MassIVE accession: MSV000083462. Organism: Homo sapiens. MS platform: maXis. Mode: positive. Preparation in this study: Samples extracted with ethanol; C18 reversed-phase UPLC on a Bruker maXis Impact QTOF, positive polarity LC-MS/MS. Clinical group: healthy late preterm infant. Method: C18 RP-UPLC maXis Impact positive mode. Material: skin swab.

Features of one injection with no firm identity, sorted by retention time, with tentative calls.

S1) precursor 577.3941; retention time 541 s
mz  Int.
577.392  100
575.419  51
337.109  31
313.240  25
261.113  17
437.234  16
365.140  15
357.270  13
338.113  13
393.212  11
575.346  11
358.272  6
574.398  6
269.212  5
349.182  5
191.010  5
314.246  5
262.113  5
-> Best ion formula, uncertain: C28H58NaO10+.

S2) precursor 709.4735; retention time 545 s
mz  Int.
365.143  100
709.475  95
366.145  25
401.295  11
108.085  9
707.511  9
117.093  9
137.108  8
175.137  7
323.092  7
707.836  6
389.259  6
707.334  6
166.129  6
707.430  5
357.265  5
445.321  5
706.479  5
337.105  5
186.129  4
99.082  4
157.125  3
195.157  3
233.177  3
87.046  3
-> Low-mass fragments fit 137.108 C8H13N2+, 117.093 C6H13O2+.

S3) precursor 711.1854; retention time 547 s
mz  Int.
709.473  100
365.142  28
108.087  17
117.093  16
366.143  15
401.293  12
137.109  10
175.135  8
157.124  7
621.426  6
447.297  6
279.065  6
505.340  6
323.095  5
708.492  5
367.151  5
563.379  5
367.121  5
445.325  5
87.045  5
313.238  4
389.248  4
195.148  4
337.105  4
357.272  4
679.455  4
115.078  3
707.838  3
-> Low-mass fragments fit 157.124 C9H17O2+, 137.109 C8H13N2+, 117.093 C6H13O2+.

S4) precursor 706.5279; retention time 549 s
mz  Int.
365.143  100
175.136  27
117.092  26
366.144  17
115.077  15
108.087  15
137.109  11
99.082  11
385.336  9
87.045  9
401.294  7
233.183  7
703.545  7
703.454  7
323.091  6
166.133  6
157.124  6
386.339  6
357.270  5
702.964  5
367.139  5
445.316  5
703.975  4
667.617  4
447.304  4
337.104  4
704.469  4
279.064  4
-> Low-mass fragments fit 157.124 C9H17O2+, 137.109 C8H13N2+, 87.045 C4H7O2+.

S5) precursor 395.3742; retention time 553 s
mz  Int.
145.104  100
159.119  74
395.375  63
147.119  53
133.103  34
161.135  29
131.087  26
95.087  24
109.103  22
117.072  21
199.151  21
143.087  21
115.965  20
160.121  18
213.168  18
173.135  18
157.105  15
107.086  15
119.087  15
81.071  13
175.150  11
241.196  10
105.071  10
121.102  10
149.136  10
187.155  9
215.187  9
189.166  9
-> Low-mass fragments fit 121.102 C9H13+, 109.103 C8H13+, 95.087 C7H11+, 81.071 C6H9+.

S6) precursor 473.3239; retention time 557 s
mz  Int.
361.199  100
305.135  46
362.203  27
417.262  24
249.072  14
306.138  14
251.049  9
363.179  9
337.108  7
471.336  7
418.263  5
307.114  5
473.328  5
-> Best ion formula, uncertain: C29H46O3P+. This scan alone may not settle the call. Some main peaks are unassigned, so the spectrum may be mixed.

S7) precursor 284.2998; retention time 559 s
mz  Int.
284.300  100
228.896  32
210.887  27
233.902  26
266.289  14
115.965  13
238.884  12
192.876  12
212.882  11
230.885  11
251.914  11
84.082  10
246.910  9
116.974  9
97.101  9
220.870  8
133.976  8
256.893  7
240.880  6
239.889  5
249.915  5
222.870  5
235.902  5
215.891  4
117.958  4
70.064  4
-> Likely inorganic or metal-containing ion. This scan alone may not settle the call.

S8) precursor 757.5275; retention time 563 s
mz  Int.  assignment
757.528  100  C42H75N2NaO6P+ (precursor)
563.389  2
186.127  2
754.501  2
117.092  2  C6H13O2+
505.340  1
447.299  1
389.258  1
175.137  1
233.180  1
755.469  1
737.506  1
337.112  1
679.469  1
115.078  1
157.125  1
215.151  1
157.104  1
564.389  1
390.253  1
-> Best ion formula, uncertain: C42H75N2NaO6P+. This ion alone may not settle the call.

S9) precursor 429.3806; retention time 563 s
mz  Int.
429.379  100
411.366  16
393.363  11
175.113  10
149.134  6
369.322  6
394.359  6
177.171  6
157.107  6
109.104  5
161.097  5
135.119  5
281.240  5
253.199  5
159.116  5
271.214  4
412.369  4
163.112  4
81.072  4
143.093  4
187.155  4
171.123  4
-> Precursor loses 2 H2O to 393.363. Low-mass fragments fit 149.134 C11H17+.

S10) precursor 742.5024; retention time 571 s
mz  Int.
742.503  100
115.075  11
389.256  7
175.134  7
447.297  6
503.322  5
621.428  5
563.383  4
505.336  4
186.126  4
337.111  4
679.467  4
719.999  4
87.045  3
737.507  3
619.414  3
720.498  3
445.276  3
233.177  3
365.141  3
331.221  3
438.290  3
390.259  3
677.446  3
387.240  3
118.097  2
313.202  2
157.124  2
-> Ranked ion formulas (unconfirmed): C40H73NO9P+ (score 0.25, explains 87%). Low-mass fragments fit 118.097 C4H12N3O+, 87.045 C4H7O2+.

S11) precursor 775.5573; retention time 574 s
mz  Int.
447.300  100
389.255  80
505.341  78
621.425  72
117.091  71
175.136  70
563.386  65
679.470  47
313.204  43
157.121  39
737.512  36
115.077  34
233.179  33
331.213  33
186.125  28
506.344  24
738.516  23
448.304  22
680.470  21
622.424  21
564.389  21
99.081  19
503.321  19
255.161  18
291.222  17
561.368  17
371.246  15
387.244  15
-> Low-mass fragments fit 115.077 C6H11O2+.

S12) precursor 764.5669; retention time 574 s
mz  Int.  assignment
175.135  100
117.092  96  C6H13O2+
108.088  66
137.108  48
233.178  47
157.125  43
115.076  38  C6H11O2+
99.082  35  C6H11O+
166.131  32
87.047  18
176.136  15
367.273  13
101.097  13  C6H13O+
234.182  10
425.320  9  C25H46O3P+
291.219  8
97.062  8
309.228  7
173.118  6  C9H17O3+
159.138  6  C9H19O2+
195.152  6
350.266  6
116.079  6
135.098  6
349.257  6
-> Tentatively the lipid PC O-36:6 (C44H78NO7P, [M+H]+). This scan alone may not settle the call.

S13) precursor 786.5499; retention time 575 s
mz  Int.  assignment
786.548  100  C44H78NNaO7P+ (precursor)
117.092  2  C6H13O2+
447.302  2
389.257  2
563.387  1
621.435  1
186.122  1
175.137  1
622.431  1
679.471  1
448.298  1
233.177  1
737.515  1
738.509  1
505.338  1
561.370  1
331.219  1
157.106  1
784.582  1
215.149  1
337.107  1
157.122  1  C9H17O2+
-> Tentatively the lipid PC O-36:6 (C44H78NO7P, [M+Na]+). This ion alone may not settle the call.

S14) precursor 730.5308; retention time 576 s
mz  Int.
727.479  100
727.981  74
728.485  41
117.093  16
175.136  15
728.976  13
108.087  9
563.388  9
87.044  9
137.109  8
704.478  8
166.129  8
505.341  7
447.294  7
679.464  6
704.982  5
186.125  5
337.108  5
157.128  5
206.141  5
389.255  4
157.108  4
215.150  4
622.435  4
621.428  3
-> Low-mass fragments fit 137.109 C8H13N2+, 87.044 C4H7O2+.

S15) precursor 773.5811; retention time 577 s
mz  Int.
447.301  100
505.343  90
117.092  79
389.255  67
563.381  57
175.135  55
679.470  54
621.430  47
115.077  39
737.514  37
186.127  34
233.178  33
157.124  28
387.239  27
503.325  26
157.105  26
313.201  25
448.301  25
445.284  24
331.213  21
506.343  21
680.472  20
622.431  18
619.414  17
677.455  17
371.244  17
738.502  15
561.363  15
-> Low-mass fragments fit 157.124 C9H17O2+.

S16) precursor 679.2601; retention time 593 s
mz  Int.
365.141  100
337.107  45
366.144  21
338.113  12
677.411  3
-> Ranked ion formulas (unconfirmed): C33H43O15+ (score 0.38, explains 85%).

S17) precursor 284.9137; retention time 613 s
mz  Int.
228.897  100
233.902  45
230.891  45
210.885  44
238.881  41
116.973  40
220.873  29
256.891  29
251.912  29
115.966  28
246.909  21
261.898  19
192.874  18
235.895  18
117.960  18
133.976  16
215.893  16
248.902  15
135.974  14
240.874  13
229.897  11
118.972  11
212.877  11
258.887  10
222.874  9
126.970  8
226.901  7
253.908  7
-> Likely inorganic or metal-containing ion.

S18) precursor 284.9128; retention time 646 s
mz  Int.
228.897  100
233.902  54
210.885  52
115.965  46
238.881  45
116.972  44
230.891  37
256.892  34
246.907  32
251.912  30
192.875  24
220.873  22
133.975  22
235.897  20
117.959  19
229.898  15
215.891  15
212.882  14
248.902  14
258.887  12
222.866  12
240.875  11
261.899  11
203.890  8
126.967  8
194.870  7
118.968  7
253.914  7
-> Likely inorganic or metal-containing ion.

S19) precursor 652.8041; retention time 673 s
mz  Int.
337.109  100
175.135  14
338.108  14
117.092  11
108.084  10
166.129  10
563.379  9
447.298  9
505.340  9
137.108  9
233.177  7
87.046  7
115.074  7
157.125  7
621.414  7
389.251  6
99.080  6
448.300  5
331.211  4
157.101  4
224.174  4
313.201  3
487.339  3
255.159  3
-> Low-mass fragments fit 157.125 C9H17O2+, 137.108 C8H13N2+, 87.046 C4H7O2+.
